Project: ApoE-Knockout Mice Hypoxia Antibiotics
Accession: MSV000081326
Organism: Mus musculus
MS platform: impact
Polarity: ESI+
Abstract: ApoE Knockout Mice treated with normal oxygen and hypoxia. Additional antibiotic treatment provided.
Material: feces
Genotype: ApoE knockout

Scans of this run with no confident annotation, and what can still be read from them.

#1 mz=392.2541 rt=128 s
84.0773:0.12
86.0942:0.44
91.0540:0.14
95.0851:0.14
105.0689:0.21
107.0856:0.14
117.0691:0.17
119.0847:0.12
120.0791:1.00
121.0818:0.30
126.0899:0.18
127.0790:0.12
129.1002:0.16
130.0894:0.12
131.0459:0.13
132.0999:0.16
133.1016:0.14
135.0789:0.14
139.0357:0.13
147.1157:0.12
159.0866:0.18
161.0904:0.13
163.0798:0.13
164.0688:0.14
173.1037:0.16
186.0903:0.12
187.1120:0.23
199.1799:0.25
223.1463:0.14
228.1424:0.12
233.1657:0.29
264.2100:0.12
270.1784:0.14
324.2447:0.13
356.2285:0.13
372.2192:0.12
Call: Ion formula probably C21H34N3O4+. Another ion of the same compound would help confirm this.

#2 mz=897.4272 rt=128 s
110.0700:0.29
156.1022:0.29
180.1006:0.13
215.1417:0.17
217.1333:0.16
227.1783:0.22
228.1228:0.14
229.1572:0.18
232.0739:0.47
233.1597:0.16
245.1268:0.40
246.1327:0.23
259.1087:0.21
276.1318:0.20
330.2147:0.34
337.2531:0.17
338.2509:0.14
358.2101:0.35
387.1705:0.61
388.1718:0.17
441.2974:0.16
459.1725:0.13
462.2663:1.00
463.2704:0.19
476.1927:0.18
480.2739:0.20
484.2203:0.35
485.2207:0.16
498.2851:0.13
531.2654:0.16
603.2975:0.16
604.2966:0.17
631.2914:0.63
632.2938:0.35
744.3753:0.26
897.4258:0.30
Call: Fragments with one fitting formula: 156.1022 C8H14NO2+, 110.0700 C5H8N3+. Often a marker: 110.0700 (histidine immonium); isomers are possible.

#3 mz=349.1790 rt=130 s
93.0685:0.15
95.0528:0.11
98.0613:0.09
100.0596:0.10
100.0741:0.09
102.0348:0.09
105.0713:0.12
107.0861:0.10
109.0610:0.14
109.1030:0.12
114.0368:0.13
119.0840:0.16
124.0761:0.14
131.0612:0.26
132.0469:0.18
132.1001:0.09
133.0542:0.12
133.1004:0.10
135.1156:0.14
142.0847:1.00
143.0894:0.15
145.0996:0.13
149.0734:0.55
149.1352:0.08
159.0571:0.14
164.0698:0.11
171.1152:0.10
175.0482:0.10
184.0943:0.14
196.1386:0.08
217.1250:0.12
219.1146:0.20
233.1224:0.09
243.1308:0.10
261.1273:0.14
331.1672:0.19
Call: Neutral losses: H2O to 331.1672. Ion formula probably C15H29N2O5S+.
Structure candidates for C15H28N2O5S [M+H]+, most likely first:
CCCC(=O)OCC(C)(C)C(O)C(=O)NCCC(=O)NCCS, p=15%
CCCC(=O)N(CCC(=O)NCCS)C(=O)C(O)C(C)(C)CO, p=7%
other, p=78%

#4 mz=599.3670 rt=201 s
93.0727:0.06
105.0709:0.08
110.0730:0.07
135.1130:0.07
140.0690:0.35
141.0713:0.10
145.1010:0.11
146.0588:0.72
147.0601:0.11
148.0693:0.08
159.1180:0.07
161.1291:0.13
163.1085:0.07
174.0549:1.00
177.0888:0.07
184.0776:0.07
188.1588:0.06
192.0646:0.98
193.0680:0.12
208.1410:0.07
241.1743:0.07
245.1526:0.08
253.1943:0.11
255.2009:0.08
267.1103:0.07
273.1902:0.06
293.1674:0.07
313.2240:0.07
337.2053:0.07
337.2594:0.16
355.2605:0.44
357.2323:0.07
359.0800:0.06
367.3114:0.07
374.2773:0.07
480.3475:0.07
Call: Ion formula probably C34H51N2O7+. Another ion of the same compound would help confirm this.

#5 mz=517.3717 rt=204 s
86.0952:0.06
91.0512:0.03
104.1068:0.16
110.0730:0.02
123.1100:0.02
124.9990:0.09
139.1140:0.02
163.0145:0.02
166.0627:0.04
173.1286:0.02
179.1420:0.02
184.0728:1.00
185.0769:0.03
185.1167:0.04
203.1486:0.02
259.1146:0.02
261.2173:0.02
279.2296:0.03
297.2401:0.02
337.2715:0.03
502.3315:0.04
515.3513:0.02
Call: Fragments with one fitting formula: 104.1068 C5H14NO+, 86.0952 C5H12N+. Often a marker: 104.1068 (choline); isomers are possible.

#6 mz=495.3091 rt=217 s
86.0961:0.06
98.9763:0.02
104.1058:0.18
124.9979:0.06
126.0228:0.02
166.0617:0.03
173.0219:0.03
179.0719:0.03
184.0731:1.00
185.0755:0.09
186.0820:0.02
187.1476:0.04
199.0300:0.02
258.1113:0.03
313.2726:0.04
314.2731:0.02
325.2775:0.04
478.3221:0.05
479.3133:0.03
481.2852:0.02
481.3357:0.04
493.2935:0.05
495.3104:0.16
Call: Fragments with one fitting formula: 104.1058 C5H14NO+, 86.0961 C5H12N+. Often a marker: 104.1058 (choline); isomers are possible.

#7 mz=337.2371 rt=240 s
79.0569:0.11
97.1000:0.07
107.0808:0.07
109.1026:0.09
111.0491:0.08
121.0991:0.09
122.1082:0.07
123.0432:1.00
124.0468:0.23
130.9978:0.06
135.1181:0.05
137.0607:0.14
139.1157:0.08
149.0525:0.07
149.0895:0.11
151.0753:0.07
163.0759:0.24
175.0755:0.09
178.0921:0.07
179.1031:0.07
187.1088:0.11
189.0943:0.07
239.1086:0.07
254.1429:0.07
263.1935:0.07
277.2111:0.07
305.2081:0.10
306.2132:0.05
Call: Likely formula C20H32O4 ([M+H]+, ion C20H33O4+).

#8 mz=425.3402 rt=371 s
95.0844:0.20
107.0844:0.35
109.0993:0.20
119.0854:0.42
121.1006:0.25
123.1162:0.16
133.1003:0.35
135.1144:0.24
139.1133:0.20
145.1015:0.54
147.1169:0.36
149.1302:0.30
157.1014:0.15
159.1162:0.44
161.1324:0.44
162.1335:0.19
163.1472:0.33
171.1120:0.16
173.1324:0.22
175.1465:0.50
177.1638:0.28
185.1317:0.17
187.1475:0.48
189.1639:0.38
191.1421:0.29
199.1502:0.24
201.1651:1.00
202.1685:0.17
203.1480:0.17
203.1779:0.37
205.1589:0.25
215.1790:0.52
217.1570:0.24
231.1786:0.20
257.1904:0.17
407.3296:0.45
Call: Neutral losses: H2O to 407.3296. The ion is C29H45O2+.
